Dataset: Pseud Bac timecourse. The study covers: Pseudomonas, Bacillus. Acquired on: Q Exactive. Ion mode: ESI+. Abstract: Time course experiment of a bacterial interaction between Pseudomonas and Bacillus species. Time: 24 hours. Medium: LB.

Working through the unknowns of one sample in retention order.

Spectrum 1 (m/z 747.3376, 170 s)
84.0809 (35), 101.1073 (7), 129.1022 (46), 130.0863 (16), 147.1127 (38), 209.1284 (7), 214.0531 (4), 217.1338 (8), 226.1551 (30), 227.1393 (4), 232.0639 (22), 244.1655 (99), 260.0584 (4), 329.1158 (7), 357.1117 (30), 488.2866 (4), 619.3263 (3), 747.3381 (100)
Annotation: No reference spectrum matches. No confident formula. Small ions: 147.1127 C6H15N2O2+, 129.1022 C6H13N2O+, 84.0809 C5H10N+. Possible markers: 84.0809 (lysine or pipecolate immonium).

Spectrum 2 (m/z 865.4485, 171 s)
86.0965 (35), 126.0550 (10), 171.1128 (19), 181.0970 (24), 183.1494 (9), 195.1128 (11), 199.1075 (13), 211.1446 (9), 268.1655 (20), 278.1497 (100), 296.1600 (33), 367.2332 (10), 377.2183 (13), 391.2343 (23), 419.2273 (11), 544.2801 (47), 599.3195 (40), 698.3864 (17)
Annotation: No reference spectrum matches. No confident formula. Small ions: 126.0550 C6H8NO2+, 86.0965 C5H12N+. Possible markers: 86.0965 (leucine or isoleucine immonium).

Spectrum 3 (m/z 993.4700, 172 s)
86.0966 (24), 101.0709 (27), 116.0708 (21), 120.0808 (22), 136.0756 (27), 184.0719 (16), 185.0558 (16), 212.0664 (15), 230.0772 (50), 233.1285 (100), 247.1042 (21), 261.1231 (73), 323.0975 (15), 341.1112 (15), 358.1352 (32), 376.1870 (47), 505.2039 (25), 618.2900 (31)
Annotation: Likely formula C47H64N10O14 ([M+H]+, ion C47H65N10O14+).

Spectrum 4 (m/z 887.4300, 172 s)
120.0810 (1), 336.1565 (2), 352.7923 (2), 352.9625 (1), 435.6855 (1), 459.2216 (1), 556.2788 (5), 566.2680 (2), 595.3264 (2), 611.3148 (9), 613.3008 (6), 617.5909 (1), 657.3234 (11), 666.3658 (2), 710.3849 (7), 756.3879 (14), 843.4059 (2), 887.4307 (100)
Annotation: Tentative composition C42H63N8O11S+. Another ion of the same compound would help confirm this.

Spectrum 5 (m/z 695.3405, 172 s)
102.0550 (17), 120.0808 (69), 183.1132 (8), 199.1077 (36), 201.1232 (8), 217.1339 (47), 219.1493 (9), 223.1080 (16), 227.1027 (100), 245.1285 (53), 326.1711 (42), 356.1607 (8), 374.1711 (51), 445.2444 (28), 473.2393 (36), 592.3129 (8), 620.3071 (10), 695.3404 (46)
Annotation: Likely formula C35H46N6O9 ([M+H]+, ion C35H47N6O9+). A better scan would help confirm this.
Chance of each structure for C35H46N6O9 [M+H]+: CC(C)C(NC(=O)C(CCC(=O)O)NC(=O)C1CCCN1C(=O)C(N)Cc1ccccc1)C(=O)NC(Cc1ccccc1)C(=O)NCC(=O)O (in silico), p=17%; other, p=83%

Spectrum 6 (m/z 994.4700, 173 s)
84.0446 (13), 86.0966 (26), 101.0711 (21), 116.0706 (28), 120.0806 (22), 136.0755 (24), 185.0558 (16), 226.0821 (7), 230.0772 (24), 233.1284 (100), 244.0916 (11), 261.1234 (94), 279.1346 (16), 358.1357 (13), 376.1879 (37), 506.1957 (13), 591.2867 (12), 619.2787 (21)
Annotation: Tentative composition C47H65N10O14+. The selected precursor is its M+1 isotope peak.

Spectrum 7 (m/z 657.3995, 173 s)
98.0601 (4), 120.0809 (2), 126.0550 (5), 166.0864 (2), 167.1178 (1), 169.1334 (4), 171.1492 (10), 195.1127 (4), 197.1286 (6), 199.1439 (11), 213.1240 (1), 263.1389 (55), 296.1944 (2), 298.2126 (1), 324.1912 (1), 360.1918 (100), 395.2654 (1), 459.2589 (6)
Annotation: Fragment formulas: 360.1918 C19H26N3O4+, 263.1389 C14H19N2O3+, 199.1439 C10H19N2O2+. [M+H]+ of C34H52N6O7; probably CC(C)C(N)C(=O)NC(C(=O)NC(C(=O)N1CCCC1C(=O)N1CCCC1C(=O)NC(Cc1ccccc1)C(=O)O)C(C)C)C(C)C or a near isomer. Class: Polypeptides.
Chance of each structure for C34H52N6O7 [M+H]+: CC(C)C(N)C(=O)NC(C(=O)NC(C(=O)N1CCCC1C(=O)N1CCCC1C(=O)NC(Cc1ccccc1)C(=O)O)C(C)C)C(C)C, p=72%; other, p=28%

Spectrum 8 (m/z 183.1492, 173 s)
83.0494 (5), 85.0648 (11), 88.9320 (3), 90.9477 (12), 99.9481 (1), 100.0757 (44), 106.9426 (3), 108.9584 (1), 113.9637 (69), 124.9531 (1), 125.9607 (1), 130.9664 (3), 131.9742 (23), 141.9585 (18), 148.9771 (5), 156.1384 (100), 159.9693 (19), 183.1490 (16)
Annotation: Likely formula C10H18N2O ([M+H]+, ion C10H19N2O+). A better scan would help confirm this.

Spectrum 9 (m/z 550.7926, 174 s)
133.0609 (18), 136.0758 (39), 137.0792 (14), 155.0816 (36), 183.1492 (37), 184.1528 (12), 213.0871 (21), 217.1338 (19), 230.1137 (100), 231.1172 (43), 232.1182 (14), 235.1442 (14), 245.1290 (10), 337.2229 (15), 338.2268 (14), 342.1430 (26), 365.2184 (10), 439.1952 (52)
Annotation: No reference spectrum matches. No confident formula. Small ions: 155.0816 C7H11N2O2+, 136.0758 C8H10NO+. Possible markers: 136.0758 (tyrosine immonium).

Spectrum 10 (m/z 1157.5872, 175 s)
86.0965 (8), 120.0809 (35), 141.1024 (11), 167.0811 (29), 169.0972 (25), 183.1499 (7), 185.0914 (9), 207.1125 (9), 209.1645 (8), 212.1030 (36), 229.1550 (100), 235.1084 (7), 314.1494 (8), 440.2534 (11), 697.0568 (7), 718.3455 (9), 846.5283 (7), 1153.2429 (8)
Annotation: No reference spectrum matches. No confident formula. Small ions: 169.0972 C8H13N2O2+, 141.1024 C7H13N2O+, 120.0809 C8H10N+. Possible markers: 120.0809 (phenylalanine immonium).

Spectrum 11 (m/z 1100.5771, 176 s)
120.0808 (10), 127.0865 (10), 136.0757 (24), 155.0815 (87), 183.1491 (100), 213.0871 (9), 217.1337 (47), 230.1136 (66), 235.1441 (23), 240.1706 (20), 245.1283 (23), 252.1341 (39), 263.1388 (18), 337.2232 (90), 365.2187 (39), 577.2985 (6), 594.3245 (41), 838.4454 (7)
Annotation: Fragment formulas: 183.1491 C10H19N2O+, 155.0815 C7H11N2O2+. [M+H]+ of C55H77N11O13; a weak lead is CCC(C)C(NC(=O)C1CCCN1C(=O)CNC(=O)C1CCCN1C(=O)C(Cc1ccccc1)NC(=O)C1CCCN1C(=O)C(Cc1ccc(O)cc1)NC(=O)C(N)C(C)C)C(=O)N1CCCC1C(=O)NC(CC(N)=O)C(=O)O or something close to it. Class: Carboxylic acids and derivatives.
Chance of each structure for C55H77N11O13 [M+H]+: CCC(C)C(NC(=O)C1CCCN1C(=O)CNC(=O)C1CCCN1C(=O)C(Cc1ccccc1)NC(=O)C1CCCN1C(=O)C(Cc1ccc(O)cc1)NC(=O)C(N)C(C)C)C(=O)N1CCCC1C(=O)NC(CC(N)=O)C(=O)O, p=20%; other, p=80%

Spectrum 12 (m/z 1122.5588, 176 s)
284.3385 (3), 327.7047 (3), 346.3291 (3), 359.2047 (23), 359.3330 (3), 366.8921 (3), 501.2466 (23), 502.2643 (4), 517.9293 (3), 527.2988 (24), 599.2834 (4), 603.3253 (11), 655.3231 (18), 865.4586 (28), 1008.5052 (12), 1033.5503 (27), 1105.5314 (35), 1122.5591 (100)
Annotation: Likely formula C55H77N11O13 ([M+Na]+, ion C55H77N11NaO13+). Class: Carboxylic acids and derivatives. Another ion of the same compound would help confirm this.

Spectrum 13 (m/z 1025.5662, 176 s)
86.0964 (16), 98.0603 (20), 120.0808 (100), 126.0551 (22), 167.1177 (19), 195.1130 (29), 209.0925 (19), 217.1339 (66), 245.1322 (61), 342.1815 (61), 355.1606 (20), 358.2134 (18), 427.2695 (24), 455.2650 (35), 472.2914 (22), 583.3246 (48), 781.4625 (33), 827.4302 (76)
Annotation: Fragment formulas: 342.1815 C19H24N3O3+, 217.1339 C13H17N2O+, 195.1130 C10H15N2O2+, 126.0551 C6H8NO2+, 120.0808 C8H10N+, 98.0603 C5H8NO+. Tentative composition C50H77N10O13+.

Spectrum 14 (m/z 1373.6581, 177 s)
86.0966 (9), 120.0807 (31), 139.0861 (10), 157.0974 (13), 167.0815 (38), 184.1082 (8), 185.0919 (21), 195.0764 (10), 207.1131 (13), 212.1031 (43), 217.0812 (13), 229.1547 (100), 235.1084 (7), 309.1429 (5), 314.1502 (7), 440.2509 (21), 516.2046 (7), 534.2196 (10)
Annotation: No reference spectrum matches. No confident formula. Small ions: 157.0974 C7H13N2O2+, 120.0807 C8H10N+, 86.0966 C5H12N+. Possible markers: 120.0807 (phenylalanine immonium).

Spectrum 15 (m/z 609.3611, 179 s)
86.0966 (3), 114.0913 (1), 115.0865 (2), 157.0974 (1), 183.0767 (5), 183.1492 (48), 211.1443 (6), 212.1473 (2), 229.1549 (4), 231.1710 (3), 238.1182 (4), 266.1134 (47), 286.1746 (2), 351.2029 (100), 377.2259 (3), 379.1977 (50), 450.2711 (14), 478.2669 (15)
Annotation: Fragments: 379.1977 C18H27N4O5+, 183.1492 C10H19N2O+. Likely formula C29H48N6O8 ([M+H]+, ion C29H49N6O8+).

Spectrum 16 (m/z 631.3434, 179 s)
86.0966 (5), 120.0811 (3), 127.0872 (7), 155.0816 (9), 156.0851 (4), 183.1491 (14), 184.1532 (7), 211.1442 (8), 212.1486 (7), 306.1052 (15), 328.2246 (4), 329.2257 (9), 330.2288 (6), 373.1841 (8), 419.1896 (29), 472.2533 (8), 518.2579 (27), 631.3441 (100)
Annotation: Likely formula C29H48N6O8 ([M+Na]+, ion C29H48N6NaO8+). A better scan would help confirm this.

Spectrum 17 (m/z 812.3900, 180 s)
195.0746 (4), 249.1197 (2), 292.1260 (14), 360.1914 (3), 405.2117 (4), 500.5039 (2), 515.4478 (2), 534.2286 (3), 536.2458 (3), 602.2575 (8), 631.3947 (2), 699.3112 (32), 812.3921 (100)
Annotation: Fragments: 249.1197 C8H17N4O5+, 195.0746 C7H12N2NaO3+. [M+Na]+ of C41H55N7O9; a weak lead is CCC(C)C(NC(=O)C1CCCN1C(=O)CNC(=O)C1CCCN1C(=O)C(Cc1ccccc1)NC(=O)C1CCCN1C(=O)C(N)Cc1ccc(O)cc1)C(=O)O or something close to it.
Chance of each structure for C41H55N7O9 [M+Na]+: CCC(C)C(NC(=O)C1CCCN1C(=O)CNC(=O)C1CCCN1C(=O)C(Cc1ccccc1)NC(=O)C1CCCN1C(=O)C(N)Cc1ccc(O)cc1)C(=O)O, p=54%; CC(C)CC(NC(=O)C1CCCN1C(=O)CNC(=O)C1CCCN1C(=O)C(Cc1ccccc1)NC(=O)C1CCCN1C(=O)C(N)Cc1ccc(O)cc1)C(=O)O (in silico), p=4%; other, p=42%

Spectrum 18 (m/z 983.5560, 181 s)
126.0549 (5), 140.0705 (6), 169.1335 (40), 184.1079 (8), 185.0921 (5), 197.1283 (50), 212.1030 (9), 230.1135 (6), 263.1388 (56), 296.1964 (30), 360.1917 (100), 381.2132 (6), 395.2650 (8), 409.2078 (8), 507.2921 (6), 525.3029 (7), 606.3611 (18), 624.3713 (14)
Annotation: Fragment formulas: 296.1964 C15H26N3O3+, 263.1388 C14H19N2O3+, 212.1030 C9H14N3O3+, 197.1283 C10H17N2O2+, 184.1079 C8H14N3O2+, 169.1335 C9H17N2O+. Likely formula C48H74N10O12 ([M+H]+, ion C48H75N10O12+). Class: Polypeptides.

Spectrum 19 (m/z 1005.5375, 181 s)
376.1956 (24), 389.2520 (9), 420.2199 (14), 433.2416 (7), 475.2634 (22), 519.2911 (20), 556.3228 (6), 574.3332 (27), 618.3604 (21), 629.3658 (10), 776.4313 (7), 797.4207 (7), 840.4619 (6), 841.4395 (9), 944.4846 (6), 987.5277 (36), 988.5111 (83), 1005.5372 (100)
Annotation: Assigned ions: 988.5111 C48H71N9NaO12+, 987.5277 C48H72N10NaO11+. Tentative composition C48H74N10NaO12+.

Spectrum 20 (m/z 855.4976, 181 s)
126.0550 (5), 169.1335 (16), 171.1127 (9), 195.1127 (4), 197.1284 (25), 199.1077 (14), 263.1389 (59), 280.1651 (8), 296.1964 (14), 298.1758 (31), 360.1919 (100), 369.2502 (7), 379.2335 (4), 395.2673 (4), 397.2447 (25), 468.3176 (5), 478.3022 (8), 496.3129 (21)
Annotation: Assigned ions: 298.1758 C14H24N3O4+, 263.1389 C14H19N2O3+. [M+H]+ of C43H66N8O10; a weak lead is CC(C)C(NC(=O)C(NC(=O)C1CCCN1C(=O)C(N)C(C)O)C(C)C)C(=O)NC(C(=O)N1CCCC1C(=O)N1CCCC1C(=O)NC(Cc1ccccc1)C(=O)O)C(C)C or something close to it. Class: Polypeptides.
Chance of each structure for C43H66N8O10 [M+H]+: CC(C)C(NC(=O)C(NC(=O)C1CCCN1C(=O)C(N)C(C)O)C(C)C)C(=O)NC(C(=O)N1CCCC1C(=O)N1CCCC1C(=O)NC(Cc1ccccc1)C(=O)O)C(C)C, p=64%; other, p=36%

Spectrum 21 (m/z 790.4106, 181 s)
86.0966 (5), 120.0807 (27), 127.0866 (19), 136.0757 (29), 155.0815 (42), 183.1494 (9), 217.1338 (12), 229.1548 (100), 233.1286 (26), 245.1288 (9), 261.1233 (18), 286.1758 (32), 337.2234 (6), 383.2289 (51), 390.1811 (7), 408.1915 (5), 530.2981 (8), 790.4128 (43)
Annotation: Fragments: 229.1548 C11H21N2O3+, 155.0815 C7H11N2O2+. [M+H]+ of C41H55N7O9; probably CCC(C)C(NC(=O)C1CCCN1C(=O)CNC(=O)C1CCCN1C(=O)C(Cc1ccccc1)NC(=O)C1CCCN1C(=O)C(N)Cc1ccc(O)cc1)C(=O)O or a near isomer.
Chance of each structure for C41H55N7O9 [M+H]+: CCC(C)C(NC(=O)C1CCCN1C(=O)CNC(=O)C1CCCN1C(=O)C(Cc1ccccc1)NC(=O)C1CCCN1C(=O)C(N)Cc1ccc(O)cc1)C(=O)O, p=72%; other, p=28%

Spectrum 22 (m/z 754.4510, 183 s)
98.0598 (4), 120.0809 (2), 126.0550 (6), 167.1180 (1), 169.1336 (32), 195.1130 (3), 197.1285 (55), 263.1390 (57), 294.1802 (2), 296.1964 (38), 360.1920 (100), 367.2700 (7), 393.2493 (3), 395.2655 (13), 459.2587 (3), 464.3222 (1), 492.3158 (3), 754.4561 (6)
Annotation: Main product ions: 263.1390 C14H19N2O3+, 197.1285 C10H17N2O2+. Tentative composition C39H60N7O8+.
Chance of each structure for C39H59N7O8 [M+H]+: CC(C)C(NC(=O)C1CCCN1)C(=O)NC(C(=O)NC(C(=O)N1CCCC1C(=O)N1CCCC1C(=O)NC(Cc1ccccc1)C(=O)O)C(C)C)C(C)C (in silico), p=7%; CC(C)C(N)C(=O)N1CCCC1C(=O)NC(C(=O)NC(C(=O)N1CCCC1C(=O)N1CCCC1C(=O)NC(Cc1ccccc1)C(=O)O)C(C)C)C(C)C (in silico), p=3%; other, p=90%

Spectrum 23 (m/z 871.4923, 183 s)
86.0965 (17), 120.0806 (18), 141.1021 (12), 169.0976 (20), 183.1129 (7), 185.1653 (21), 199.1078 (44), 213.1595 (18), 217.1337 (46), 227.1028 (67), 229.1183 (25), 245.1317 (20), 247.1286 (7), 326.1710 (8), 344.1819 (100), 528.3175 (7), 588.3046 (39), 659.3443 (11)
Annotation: Assigned ions: 227.1028 C10H15N2O4+, 217.1337 C13H17N2O+, 199.1078 C9H15N2O3+. Likely formula C43H66N8O11 ([M+H]+, ion C43H67N8O11+).

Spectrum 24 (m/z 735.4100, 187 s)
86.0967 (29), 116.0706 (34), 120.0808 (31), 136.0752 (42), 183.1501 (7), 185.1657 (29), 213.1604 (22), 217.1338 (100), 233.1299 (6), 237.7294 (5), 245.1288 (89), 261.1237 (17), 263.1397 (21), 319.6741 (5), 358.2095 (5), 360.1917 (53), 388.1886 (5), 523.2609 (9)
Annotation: Fragment formulas: 360.1917 C19H26N3O4+, 245.1288 C14H17N2O2+, 217.1338 C13H17N2O+, 136.0752 C8H10NO+, 120.0808 C8H10N+, 116.0706 C5H10NO2+. [M+H]+ of C39H54N6O8; a weak lead is CC(C)CC(N)C(=O)NC(C(=O)NC(Cc1ccc(O)cc1)C(=O)N1CCCC1C(=O)NC(Cc1ccccc1)C(=O)N1CCCC1C(=O)O)C(C)C or something close to it. Class: Polypeptides.
Chance of each structure for C39H54N6O8 [M+H]+: CC(C)CC(N)C(=O)NC(C(=O)NC(Cc1ccc(O)cc1)C(=O)N1CCCC1C(=O)NC(Cc1ccccc1)C(=O)N1CCCC1C(=O)O)C(C)C, p=51%; other, p=49%

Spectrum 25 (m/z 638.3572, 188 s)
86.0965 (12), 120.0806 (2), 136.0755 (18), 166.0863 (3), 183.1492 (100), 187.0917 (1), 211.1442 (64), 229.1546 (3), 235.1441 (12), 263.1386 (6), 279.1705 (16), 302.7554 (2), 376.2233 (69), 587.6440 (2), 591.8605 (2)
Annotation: Peaks explained: 376.2233 C20H30N3O4+, 211.1442 C11H19N2O2+, 183.1492 C10H19N2O+, 136.0755 C8H10NO+. Likely formula C34H47N5O7 ([M+H]+, ion C34H48N5O7+). Class: Carboxylic acids and derivatives.
Chance of each structure for C34H47N5O7 [M+H]+: CC(C)CC(NC(=O)C1CCCN1C(=O)C(NC(=O)C(N)Cc1ccc(O)cc1)C(C)C)C(=O)NC(Cc1ccccc1)C(=O)O (in silico), p=8%; CCC(C)C(NC(=O)C1CCCN1C(=O)C(NC(=O)C(N)Cc1ccc(O)cc1)C(C)C)C(=O)NC(Cc1ccccc1)C(=O)O (in silico), p=5%; other, p=87%
